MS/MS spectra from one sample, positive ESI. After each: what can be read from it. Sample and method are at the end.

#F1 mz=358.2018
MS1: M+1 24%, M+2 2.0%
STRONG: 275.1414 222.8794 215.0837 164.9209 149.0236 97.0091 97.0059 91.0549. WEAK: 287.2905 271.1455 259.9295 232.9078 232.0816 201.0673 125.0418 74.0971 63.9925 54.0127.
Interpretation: Tentative composition C21H28NO4+. The call may need more than this one scan. Much of the strong signal is not assigned to this ion. tR 508 s. CE 27.5.

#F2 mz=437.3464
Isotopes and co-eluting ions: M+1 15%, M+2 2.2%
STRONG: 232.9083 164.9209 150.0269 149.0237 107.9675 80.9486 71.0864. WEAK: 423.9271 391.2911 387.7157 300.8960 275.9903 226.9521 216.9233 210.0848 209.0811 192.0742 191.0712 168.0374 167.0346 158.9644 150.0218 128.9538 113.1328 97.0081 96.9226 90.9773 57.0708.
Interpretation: Composition C26H46NO4+; not identified further. The selected precursor is its M+1 isotope peak. tR 508 s. CE 27.5.

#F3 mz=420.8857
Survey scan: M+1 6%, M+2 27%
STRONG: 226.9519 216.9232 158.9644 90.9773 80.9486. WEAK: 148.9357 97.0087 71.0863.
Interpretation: Reads as inorganic or metal-containing ion. tR 508 s. CE 27.5.

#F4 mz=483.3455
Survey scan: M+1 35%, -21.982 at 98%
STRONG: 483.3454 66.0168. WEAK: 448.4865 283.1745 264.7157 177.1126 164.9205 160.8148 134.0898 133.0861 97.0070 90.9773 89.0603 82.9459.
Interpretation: Tentative composition C29H48NaO4+. A better scan would help confirm this. tR 509 s. CE 27.5.

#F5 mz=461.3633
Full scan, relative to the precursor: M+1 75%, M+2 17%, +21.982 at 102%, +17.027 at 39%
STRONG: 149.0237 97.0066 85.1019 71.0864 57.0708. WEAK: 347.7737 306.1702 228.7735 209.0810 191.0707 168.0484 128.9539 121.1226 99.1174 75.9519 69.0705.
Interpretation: Small ions: 99.1174 C7H15+, 85.1019 C6H13+, 69.0705 C5H9+. tR 509 s. CE 27.5.

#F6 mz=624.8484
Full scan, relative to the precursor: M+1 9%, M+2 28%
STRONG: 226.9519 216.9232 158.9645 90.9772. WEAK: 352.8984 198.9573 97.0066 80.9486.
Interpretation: Reads as inorganic or metal-containing ion. tR 510 s. CE 27.5.

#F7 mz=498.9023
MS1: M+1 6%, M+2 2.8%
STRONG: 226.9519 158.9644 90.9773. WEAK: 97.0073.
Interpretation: Likely salt cluster ion: C7H3O10F6Na6+. tR 510 s. CE 27.5.

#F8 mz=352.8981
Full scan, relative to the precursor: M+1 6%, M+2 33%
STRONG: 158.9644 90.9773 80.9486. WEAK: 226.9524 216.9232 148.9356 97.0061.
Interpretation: Reads as inorganic or metal-containing ion. tR 511 s. CE 27.5.

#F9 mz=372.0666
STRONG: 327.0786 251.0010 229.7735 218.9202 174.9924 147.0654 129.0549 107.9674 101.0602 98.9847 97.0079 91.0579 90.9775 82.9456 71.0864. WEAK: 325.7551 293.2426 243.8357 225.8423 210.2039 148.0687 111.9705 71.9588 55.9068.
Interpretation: Small ions: 147.0654 C6H11O4+, 129.0549 C6H9O3+, 101.0602 C5H9O2+. Formula candidates: C15H19NO6PS+ (52% of fragment height). The spectrum may be mixed. tR 512 s. CE 27.5.

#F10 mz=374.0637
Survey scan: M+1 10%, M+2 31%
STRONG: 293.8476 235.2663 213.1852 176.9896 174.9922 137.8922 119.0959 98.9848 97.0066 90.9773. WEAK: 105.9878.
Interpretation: Reads as inorganic or metal-containing ion. A better scan would help confirm this. tR 512 s. CE 27.5.

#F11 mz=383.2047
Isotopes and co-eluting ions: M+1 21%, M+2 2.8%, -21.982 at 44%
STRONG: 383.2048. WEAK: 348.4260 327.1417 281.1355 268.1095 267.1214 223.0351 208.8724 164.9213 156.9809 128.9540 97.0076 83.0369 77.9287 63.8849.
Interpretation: Composition C18H32NaO7+; not identified further. A better scan would help confirm this. tR 514 s. CE 27.5.

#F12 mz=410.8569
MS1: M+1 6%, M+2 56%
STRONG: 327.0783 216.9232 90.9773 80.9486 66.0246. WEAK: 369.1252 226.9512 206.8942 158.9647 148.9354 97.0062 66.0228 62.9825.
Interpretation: Reads as inorganic or metal-containing ion. tR 515 s. CE 27.5.

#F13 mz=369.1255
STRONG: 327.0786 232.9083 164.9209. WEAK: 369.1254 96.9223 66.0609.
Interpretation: Likely formula C21H21O4P ([M+H]+, ion C21H22O4P+). Much of the strong signal is not assigned to this ion. The spectrum may be mixed. tR 515 s. CE 27.5.

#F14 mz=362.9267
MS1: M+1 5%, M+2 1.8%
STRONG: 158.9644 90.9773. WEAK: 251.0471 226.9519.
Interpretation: Likely salt cluster ion: C5H5O10Na6+. tR 516 s. CE 27.5.

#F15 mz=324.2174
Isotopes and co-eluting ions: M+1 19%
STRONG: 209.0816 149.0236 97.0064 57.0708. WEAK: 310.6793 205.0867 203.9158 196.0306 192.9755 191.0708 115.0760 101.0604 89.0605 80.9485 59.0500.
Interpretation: Likely formula C18H26O4 ([M+NH4]+, ion C18H30NO4+). tR 516 s. CE 27.5.
Peak formulas, by exact mass: 57.0708: C4H9+ | 59.0500: C3H7O+ | 101.0604: C5H9O2+ | 115.0760: C6H11O2+ | 149.0236: C8H5O3+ | 209.0816: C11H13O4+
Ranked candidates for C18H26O4 [M+NH4]+: 2-O-heptyl 1-O-propyl benzene-1,2-dicarboxylate, CCCCCCCOC(=O)c1ccccc1C(=O)OCCC 0.16 | CCCOC(=O)c1ccccc1C(=O)OC(C(C)C)C(C)C 0.06 | 4-O-heptyl 1-O-propyl benzene-1,4-dicarboxylate, CCCCCCCOC(=O)c1ccc(C(=O)OCCC)cc1 0.05 | 3-O-heptyl 1-O-propyl benzene-1,3-dicarboxylate, CCCCCCCOC(=O)c1cccc(C(=O)OCCC)c1 0.03 | other 0.70

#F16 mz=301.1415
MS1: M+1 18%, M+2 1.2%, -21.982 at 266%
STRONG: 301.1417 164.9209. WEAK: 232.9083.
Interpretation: Composition C16H22NaO4+; not identified further. This ion alone may not settle the call. Much of the strong signal is not assigned to this ion. tR 516 s. CE 27.5.

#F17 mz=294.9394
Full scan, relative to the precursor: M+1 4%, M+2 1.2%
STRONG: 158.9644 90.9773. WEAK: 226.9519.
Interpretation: Reads as inorganic or metal-containing ion. tR 516 s. CE 27.5.

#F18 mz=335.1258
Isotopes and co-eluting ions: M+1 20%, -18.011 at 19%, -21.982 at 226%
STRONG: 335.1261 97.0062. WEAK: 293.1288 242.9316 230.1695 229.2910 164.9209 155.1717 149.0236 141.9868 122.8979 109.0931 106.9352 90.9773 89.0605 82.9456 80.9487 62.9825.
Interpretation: Composition C19H20NaO4+; not identified further. This ion alone may not settle the call. tR 516 s. CE 27.5.

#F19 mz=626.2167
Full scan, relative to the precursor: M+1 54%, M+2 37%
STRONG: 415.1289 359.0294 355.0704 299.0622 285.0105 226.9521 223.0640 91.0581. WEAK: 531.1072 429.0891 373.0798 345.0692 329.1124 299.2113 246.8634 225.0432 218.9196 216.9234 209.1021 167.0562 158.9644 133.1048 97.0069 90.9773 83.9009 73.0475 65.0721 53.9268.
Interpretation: Reads as siloxane background ion. tR 516 s. CE 27.5.

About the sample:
Organism: Homo sapiens
Instrument: Thermo Q Exactive Orbitrap
Study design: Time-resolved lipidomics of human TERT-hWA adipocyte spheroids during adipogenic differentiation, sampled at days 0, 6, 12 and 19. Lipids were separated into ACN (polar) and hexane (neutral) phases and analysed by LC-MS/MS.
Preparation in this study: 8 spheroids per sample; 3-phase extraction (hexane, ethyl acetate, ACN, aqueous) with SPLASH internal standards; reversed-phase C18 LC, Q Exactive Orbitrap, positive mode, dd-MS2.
Extract: hexane phase
Time: day 0
Material: Adipocyte spheroids
Strain: TERT-hWA
Treatment: adipogenic differentiation cocktail
Method: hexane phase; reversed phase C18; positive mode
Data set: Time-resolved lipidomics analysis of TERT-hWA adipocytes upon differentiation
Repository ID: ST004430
